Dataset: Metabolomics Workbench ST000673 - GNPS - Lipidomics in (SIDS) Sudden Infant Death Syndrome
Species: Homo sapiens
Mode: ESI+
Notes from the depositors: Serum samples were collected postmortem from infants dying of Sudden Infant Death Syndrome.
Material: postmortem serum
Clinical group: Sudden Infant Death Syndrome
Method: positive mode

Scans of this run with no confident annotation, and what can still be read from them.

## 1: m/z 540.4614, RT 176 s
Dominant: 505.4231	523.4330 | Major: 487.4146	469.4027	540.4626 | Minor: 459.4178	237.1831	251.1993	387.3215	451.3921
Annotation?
Ion formula probably C32H62NO5+. This scan alone may not settle the call.
Fragment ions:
451.3921: C32H51O+ (loss of H11NO4)
459.4178: C31H55O2+ (loss of CH7NO3)
469.4027: C32H53O2+ (loss of H9NO3)
487.4146: C32H55O3+ (loss of 2 H2O + NH3)
505.4231: C32H57O4+ (loss of H2O + NH3)
540.4626: precursor

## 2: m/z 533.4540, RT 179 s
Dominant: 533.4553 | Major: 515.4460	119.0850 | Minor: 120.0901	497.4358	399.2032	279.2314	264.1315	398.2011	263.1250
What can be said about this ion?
Tentative formulas, best first: C29H61N2O6+ (score 0.12, explains 45%). Losses from the precursor: H2O to 515.4460, 2 H2O to 497.4358. By mass alone: 119.0850 C9H11+.

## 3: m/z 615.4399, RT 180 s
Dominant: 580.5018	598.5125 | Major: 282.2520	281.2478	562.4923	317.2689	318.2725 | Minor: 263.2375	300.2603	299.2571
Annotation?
Ion formula probably C36H64KO5+. Another ion of the same compound would help confirm this.

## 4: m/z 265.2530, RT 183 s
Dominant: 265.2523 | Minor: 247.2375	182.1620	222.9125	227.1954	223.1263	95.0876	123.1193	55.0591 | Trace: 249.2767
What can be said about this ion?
Ion formula probably C18H33O+. Another ion of the same compound would help confirm this.

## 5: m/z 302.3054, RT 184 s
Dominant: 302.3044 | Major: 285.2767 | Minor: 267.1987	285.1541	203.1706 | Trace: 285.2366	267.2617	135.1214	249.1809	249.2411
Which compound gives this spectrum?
Ion formula probably C18H40NO2+.

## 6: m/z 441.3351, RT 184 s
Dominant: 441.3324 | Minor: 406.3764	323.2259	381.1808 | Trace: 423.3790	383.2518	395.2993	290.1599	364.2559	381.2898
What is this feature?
Ion formula probably C27H46NaO3+. Another ion of the same compound would help confirm this.

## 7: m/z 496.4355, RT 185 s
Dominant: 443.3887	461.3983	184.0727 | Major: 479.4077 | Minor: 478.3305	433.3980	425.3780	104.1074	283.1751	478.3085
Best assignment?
Losses from the precursor: H2O + NH3 to 461.3983. By mass alone: 104.1074 C5H14NO+.

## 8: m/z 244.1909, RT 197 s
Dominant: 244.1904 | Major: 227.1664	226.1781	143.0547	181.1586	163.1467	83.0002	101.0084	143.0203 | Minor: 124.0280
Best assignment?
The ion is C13H26NO3+.

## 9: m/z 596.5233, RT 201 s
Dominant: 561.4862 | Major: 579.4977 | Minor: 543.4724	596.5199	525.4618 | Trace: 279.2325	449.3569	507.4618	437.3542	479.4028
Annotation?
Losses from the precursor: NH3 to 579.4977, H2O + NH3 to 561.4862.

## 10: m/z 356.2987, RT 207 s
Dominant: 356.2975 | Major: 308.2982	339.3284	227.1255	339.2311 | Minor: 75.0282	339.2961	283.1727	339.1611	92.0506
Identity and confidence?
Ion formula probably C21H42NOS+. This scan alone may not settle the call.

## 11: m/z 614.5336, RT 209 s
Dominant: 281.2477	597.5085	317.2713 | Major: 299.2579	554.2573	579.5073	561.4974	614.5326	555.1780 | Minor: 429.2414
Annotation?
Tentative formulas, best first: C36H72NO6+ (score 0.79, explains 48%). If right, neutral C36H68O6, [M+NH4]+. Under C36H72NO6+: assigned ions: 597.5085 C36H69O6+, 299.2579 C18H35O3+, 281.2477 C18H33O2+. Losses from the precursor: NH3 to 597.5085.

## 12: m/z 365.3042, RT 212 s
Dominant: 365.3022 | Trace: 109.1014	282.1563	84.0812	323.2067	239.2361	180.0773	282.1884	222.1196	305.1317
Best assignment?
By mass alone: 109.1014 C8H13+, 84.0812 C5H10N+. Commonly read as 84.0812 (lysine or pipecolate immonium), though other structures fit.

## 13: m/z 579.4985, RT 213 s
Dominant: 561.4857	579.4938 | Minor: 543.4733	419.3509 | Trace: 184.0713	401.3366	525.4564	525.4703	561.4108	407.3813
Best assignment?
Ion formula probably C36H67O5+. Another ion of the same compound would help confirm this.
Fragment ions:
419.3509: C27H47O3+ (loss of C9H20O2)
561.4857: C36H65O4+ (loss of H2O)
579.4938: precursor

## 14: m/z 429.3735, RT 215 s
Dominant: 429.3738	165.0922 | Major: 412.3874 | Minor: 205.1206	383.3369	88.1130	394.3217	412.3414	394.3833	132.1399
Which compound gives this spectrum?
Ion formula probably C29H49O2+.
Fragment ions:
165.0922: C10H13O2+
429.3738: precursor

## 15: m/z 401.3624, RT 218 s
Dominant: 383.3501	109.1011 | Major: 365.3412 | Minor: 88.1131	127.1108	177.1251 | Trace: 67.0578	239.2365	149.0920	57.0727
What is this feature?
Losses from the precursor: 2 H2O to 365.3412. By mass alone: 109.1011 C8H13+, 88.1131 C5H14N+.

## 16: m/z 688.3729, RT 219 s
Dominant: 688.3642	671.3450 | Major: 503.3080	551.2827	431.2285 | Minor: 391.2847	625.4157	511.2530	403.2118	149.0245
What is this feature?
Losses from the precursor: NH3 to 671.3450.

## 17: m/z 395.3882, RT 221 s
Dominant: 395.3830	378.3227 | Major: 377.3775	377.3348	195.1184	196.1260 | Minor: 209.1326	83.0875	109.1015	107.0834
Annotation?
Ion formula probably C26H51O2+.

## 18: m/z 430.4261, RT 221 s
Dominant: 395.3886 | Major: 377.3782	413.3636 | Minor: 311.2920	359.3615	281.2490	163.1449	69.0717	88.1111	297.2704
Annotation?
Ion formula probably C26H56NO3+.
Fragment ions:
377.3782: C26H49O+ (loss of 2 H2O + NH3)
395.3886: C26H51O2+ (loss of H2O + NH3)

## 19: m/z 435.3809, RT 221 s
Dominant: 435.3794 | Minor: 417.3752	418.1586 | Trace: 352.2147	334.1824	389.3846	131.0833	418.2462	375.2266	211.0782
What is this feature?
Ion formula probably C26H52NaO3+. Another ion of the same compound would help confirm this.

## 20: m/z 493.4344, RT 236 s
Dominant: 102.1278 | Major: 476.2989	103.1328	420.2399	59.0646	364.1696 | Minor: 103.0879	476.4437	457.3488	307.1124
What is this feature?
Ion formula probably C30H57N2O3+. Another ion of the same compound would help confirm this.

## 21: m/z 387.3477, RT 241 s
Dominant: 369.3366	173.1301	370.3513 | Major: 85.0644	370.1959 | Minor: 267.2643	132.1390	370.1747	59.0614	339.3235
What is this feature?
C23H47O4+; most likely C23H46O4 as [M+H]+. No structure assigned.

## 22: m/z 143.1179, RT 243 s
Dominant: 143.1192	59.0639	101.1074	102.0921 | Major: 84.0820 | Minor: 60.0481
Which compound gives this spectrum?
The ion is C7H15N2O+.

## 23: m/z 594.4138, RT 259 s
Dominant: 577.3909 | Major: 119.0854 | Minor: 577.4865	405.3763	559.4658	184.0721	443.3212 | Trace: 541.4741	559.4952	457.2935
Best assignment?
Losses from the precursor: NH3 to 577.3909. By mass alone: 119.0854 C9H11+.

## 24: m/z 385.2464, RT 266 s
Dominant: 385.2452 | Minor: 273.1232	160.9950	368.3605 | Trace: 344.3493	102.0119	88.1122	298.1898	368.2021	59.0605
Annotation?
By mass alone: 88.1122 C5H14N+, 59.0605 C2H7N2+.

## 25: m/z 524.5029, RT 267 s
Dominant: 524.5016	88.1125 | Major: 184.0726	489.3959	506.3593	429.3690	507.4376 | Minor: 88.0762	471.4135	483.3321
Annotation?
By mass alone: 88.1125 C5H14N+, 88.0762 C4H10NO+.

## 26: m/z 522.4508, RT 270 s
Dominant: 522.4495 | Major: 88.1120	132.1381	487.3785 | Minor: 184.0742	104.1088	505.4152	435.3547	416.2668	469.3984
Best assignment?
By mass alone: 132.1381 C7H18NO+, 88.1120 C5H14N+.

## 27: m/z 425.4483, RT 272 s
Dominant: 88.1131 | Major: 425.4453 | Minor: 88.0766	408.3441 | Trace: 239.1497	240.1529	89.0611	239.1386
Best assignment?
Tentative formulas, best first: C27H57N2O+ (score 0.16, explains 63%). By mass alone: 88.1131 C5H14N+, 88.0766 C4H10NO+.

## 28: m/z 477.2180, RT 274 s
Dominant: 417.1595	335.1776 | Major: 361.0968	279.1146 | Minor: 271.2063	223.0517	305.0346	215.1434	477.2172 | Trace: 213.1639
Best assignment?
Tentative formulas, best first: C31H29N2O3+ (score 0.14, explains 91%).

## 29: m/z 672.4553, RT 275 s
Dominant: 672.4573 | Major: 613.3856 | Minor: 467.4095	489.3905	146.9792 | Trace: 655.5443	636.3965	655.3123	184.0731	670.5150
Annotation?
C34H68NNaO8P+; most likely C34H68NO8P as [M+Na]+. No structure assigned.
Fragment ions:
489.3905: C29H54NaO4+ (loss of C5H14NO4P)
613.3856: C31H59NaO8P+ (loss of C3H9N)
672.4573: precursor

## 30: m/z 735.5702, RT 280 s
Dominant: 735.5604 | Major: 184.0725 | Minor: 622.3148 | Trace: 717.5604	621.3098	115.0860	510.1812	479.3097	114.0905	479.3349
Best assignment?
Losses from the precursor: H2O to 717.5604. By mass alone: 115.0860 C5H11N2O+.
